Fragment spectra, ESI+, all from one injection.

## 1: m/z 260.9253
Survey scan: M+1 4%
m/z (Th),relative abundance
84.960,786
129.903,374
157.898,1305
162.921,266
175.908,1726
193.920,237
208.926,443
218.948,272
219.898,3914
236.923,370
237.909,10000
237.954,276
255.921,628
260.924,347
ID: Reads as inorganic or metal-containing ion. (p = 0.80). RT 0.7 min. CE 30.

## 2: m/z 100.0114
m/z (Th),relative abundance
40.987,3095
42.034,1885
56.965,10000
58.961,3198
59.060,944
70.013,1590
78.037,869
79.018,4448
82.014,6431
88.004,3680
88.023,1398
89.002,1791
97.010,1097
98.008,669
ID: No confident match or formula. The spectrum may be mixed. RT 0.7 min. CE 30.

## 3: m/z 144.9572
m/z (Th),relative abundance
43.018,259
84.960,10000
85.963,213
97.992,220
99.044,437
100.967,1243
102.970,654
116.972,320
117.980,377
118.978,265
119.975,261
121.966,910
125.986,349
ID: Reads as inorganic or metal-containing ion. (p = 0.80). RT 0.7 min. CE 30.

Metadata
Organism or sample type: Chryseobacterium timonianum
Acquired on: Thermo Orbitrap Exploris 120
Group: psychrophile
Strain: isolate C5
Method: positive ion mode
Treatment: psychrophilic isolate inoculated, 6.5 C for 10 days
Material: sterilized milk culture
Sample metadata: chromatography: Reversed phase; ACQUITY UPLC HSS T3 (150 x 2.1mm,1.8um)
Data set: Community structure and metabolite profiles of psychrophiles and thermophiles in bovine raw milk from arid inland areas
